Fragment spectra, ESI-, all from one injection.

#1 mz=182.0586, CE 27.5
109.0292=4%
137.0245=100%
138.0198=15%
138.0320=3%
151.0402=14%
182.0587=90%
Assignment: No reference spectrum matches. Ranked ion formulas (unconfirmed): C5H13NO4P- 0.68. The first would be C5H14NO4P as [M-H]-.

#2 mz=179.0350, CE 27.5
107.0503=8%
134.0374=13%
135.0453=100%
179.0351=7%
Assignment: [M-H]- of C9H8O4, probably Caffeic acid, O=C(O)C=Cc1ccc(O)c(O)c1.
Fragment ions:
179.0351: C9H7O4- precursor
135.0453: C8H7O2- (CO2 lost)
134.0374: C8H6O2-•
107.0503: C7H7O- (C2O3 lost)
Ranked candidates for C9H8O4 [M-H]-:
Caffeic acid, O=C(O)C=Cc1ccc(O)c(O)c1: 0.86
none of these: 0.14

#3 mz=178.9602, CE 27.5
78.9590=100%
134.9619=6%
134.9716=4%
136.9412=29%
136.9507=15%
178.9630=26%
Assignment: Likely inorganic or metal-containing ion.

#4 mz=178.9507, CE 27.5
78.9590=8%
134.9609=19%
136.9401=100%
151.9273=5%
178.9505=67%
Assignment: Likely inorganic or metal-containing ion.

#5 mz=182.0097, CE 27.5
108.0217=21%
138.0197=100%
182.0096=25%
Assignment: [M-H]- of C7H5NO5; a weak lead is 5-Nitrosalicylic acid, O=C(O)c1cc([N+](=O)[O-])ccc1O or something close to it. Likely class: Benzene and substituted derivatives.
Fragment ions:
182.0096: C7H4NO5- precursor
138.0197: C6H4NO3- (CO2 lost)
108.0217: C6H4O2-•
Ranked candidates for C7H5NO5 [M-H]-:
5-Nitrosalicylic acid, O=C(O)c1cc([N+](=O)[O-])ccc1O: 0.26
2-hydroxy-4-nitrobenzoic acid, O=C(O)c1ccc([N+](=O)[O-])cc1O: 0.04
4-hydroxy-3-nitrobenzoic acid, O=C(O)c1ccc(O)c([N+](=O)[O-])c1: 0.03
none of these: 0.67

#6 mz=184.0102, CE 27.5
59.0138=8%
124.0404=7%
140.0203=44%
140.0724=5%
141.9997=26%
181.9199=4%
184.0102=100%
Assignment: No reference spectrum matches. No confident formula. Precursor loses C2H2O to 141.9997, CO2 to 140.0203.

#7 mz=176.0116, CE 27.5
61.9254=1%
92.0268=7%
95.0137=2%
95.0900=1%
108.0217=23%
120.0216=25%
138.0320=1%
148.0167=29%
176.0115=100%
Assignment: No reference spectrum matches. Ranked ion formulas (unconfirmed): C5H7NO4P- 0.50. Precursor loses CO to 148.0167. Small ions: 95.0137 C5H3O2-.

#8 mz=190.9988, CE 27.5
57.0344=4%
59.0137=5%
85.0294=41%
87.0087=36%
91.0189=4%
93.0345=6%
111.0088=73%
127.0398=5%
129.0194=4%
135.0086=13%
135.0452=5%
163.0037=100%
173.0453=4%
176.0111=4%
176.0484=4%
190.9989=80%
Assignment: C9H3O5-; most likely C9H4O5 as [M-H]-. No structure assigned.

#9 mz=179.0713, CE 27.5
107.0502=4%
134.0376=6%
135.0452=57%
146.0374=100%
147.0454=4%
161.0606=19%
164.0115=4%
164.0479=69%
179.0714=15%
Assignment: [M-H]- of C10H12O3, probably Coniferyl alcohol, COc1cc(C=CCO)ccc1O.
Fragment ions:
179.0714: C10H11O3- precursor
164.0479: C9H8O3-•
161.0606: C10H9O2- (H2O lost)
146.0374: C9H6O2-•
135.0452: C8H7O2- (C2H4O lost)
Ranked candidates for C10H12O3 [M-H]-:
Coniferyl alcohol, COc1cc(C=CCO)ccc1O: 0.80
4-[(E)-3-hydroxyprop-1-enyl]-3-methoxyphenol, COc1cc(O)ccc1C=CCO: 0.05
5-[(E)-3-hydroxyprop-1-enyl]-2-methoxyphenol, COc1ccc(C=CCO)cc1O: 0.04
none of these: 0.11

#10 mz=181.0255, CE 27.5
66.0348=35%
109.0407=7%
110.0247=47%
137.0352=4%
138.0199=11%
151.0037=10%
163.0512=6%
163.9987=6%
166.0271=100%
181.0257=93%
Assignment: C7H5N2O4-; most likely C7H6N2O4 as [M-H]-. No structure assigned.

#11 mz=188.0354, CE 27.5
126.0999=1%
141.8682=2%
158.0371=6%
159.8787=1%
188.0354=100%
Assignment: C10H6NO3-; most likely C10H7NO3 as [M-H]-. No structure assigned.

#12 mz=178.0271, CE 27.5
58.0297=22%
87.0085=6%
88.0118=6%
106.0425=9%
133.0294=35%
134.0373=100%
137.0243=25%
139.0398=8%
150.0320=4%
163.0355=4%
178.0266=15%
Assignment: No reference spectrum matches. Ranked ion formulas (unconfirmed): C5H9NO4P- 0.14. Precursor loses CO2 to 134.0373. Small ions: 87.0085 C3H3O3-, 58.0297 C2H4NO-.

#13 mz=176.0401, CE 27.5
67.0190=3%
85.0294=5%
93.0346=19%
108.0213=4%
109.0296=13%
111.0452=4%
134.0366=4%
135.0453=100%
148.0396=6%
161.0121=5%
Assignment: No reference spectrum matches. No confident formula.

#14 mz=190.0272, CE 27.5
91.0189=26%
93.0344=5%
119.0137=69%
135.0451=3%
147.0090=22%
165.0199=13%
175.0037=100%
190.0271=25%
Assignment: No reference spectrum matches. Ranked ion formulas (unconfirmed): C7H9ClNO3- 0.29. Small ions: 93.0344 C6H5O-.

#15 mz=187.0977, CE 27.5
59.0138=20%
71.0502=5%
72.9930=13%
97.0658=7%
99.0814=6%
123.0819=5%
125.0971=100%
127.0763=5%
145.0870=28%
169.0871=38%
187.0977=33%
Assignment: Best ion formula, uncertain: C9H15O4-. The call may need more than this one scan.
Fragment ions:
187.0977: C9H15O4- precursor
169.0871: C9H13O3- (H2O lost)
145.0870: C7H13O3- (C2H2O lost)
127.0763: C7H11O2- (C2H4O2 lost)
125.0971: C8H13O- (CH2O3 lost)
123.0819: C8H11O- (CH2O2 + H2O lost)
99.0814: C6H11O- (C3H4O3 lost)
97.0658: C6H9O- (C3H6O3 lost)
72.9930: C2HO3-
71.0502: C4H7O-
59.0138: C2H3O2-
Ranked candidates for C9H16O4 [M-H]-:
Azelaic acid, O=C(O)CCCCCCCC(=O)O: 0.21
none of these: 0.79

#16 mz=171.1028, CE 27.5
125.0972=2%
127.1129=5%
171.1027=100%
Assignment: The ion is C9H15O3-.
Fragment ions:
171.1027: C9H15O3- precursor
127.1129: C8H15O- (CO2 lost)
125.0972: C8H13O- (CH2O2 lost)

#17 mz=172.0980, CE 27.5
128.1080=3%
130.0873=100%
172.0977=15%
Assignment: [M-H]- of C8H15NO3; a weak lead is N-acetyl-l-leucine, CC(=O)NC(CC(C)C)C(=O)O or something close to it.
Fragment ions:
172.0977: C8H14NO3- precursor
130.0873: C6H12NO2- (C2H2O lost)
Ranked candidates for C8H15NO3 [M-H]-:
N-acetyl-l-leucine, CC(=O)NC(CC(C)C)C(=O)O: 0.52
N-Acetyl-allo-isoleucine, CCC(C)C(NC(C)=O)C(=O)O: 0.19
none of these: 0.29

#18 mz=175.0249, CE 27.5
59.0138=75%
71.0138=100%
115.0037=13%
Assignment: Best ion formula, uncertain: C6H7O6-. The call may need more than this one scan.
Fragment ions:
115.0037: C4H3O4- (C2H4O2 lost)
71.0138: C3H3O2-
59.0138: C2H3O2-

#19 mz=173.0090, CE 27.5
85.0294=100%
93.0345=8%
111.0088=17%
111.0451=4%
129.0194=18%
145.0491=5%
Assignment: [M-H]- of C6H6O6, probably Aconitic acid, O=C(O)C=C(CC(=O)O)C(=O)O.
Fragment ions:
129.0194: C5H5O4- (CO2 lost)
111.0088: C5H3O3- (CH2O3 lost)
85.0294: C4H5O2- (C2O4 lost)
Ranked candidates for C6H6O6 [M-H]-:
Aconitic acid, O=C(O)C=C(CC(=O)O)C(=O)O: 0.87
none of these: 0.13

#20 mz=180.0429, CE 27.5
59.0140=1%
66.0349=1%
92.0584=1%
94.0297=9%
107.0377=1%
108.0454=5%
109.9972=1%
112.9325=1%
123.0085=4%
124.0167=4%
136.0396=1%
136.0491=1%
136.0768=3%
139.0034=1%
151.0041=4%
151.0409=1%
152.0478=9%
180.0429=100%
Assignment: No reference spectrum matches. No confident formula. Precursor loses CO to 152.0478. Small ions: 108.0454 C6H6NO-, 94.0297 C5H4NO-, 66.0349 C4H4N-, 59.0140 C2H3O2-.

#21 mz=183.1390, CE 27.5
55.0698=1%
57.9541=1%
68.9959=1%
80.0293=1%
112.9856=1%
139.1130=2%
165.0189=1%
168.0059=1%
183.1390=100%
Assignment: The ion is C11H19O2-.

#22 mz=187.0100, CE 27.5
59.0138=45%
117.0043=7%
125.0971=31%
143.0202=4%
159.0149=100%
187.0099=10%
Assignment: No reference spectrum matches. No confident formula. Precursor loses CO to 159.0149.

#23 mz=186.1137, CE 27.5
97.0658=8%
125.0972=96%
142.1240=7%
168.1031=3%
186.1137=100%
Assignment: Tentatively 9-amino-9-oxononanoic acid, NC(=O)CCCCCCCC(=O)O (C9H17NO3, [M-H]-). Likely class: Fatty Acyls.
Fragment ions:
186.1137: C9H16NO3- precursor
142.1240: C8H16NO- (CO2 lost)
125.0972: C8H13O- (CH3NO2 lost)
97.0658: C6H9O- (C3H7NO2 lost)
Ranked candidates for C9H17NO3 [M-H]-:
9-amino-9-oxononanoic acid, NC(=O)CCCCCCCC(=O)O: 0.61
8-amino-2-methyl-8-oxooctanoic acid, CC(CCCCCC(N)=O)C(=O)O: 0.04
none of these: 0.35

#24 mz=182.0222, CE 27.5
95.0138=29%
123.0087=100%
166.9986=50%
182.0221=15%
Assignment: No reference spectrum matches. Ranked ion formulas (unconfirmed): C4H9NO5P- 0.49.

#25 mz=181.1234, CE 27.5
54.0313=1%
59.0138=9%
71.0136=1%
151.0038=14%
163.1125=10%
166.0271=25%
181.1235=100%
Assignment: The ion is C11H17O2-.

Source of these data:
Study organism: Coptis chinensis
Instrument: Q Exactive
Data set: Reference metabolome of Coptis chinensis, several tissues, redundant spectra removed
